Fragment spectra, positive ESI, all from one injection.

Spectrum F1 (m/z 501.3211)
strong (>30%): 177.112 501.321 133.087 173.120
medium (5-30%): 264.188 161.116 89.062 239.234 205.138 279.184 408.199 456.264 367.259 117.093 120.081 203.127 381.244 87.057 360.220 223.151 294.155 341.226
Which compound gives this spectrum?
Mass differences fit C2H7N to 456.264. Low-mass fragments fit 117.093 C6H13O2+, 87.057 C3H7N2O+. No confident formula. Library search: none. tR 198 s.

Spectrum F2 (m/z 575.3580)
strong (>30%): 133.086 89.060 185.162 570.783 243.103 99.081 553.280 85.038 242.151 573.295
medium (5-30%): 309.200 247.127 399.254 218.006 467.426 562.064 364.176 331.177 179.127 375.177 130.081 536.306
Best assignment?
Low-mass fragments fit 89.060 C4H9O2+, 85.038 C3H5N2O+. No confident formula. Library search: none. tR 195 s.

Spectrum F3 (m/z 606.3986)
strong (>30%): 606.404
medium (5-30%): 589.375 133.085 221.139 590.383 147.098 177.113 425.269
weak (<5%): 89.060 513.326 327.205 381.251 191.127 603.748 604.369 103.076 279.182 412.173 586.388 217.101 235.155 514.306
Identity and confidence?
Mass differences fit NH3 to 589.375. Low-mass fragments fit 89.060 C4H9O2+. No confident formula. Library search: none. tR 206 s.

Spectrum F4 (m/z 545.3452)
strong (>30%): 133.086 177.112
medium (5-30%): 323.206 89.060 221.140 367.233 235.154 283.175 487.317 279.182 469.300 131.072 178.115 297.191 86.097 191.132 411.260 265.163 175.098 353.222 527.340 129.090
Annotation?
Low-mass fragments fit 89.060 C4H9O2+, 86.097 C5H12N+. No confident formula. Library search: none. tR 199 s.

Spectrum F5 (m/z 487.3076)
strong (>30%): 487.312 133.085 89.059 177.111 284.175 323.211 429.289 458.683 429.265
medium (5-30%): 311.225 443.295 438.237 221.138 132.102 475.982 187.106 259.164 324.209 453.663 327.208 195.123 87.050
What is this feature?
Low-mass fragments fit 89.059 C4H9O2+. No confident formula. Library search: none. tR 184 s.

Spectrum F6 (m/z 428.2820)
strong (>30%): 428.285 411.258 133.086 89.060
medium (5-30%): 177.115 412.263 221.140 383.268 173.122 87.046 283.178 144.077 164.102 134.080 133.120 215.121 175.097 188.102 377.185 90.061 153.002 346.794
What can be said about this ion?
Mass differences fit NH3 to 411.258. Low-mass fragments fit 134.080 C5H12NO3+, 89.060 C4H9O2+. No confident formula. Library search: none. tR 195 s.

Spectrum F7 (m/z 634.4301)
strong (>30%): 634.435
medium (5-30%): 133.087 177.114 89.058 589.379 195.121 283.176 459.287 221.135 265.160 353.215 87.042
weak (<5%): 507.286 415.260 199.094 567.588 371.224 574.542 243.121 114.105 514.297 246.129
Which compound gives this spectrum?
Low-mass fragments fit 89.058 C4H9O2+, 87.042 C4H7O2+. No confident formula. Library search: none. tR 205 s.

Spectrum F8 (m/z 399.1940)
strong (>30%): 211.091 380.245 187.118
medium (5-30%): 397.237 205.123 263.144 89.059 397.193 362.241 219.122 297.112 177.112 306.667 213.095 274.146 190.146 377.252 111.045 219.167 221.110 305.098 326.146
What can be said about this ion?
Best ion formula, uncertain: C18H32NaO8+. This ion alone may not settle the call. Some main peaks are unassigned, so the spectrum may be mixed. tR 189 s.

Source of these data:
Organism: Homo sapiens
MS platform: maXis
Preparation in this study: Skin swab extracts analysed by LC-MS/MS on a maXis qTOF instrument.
Material: skin swab extract
Data set: skin swabs
Repository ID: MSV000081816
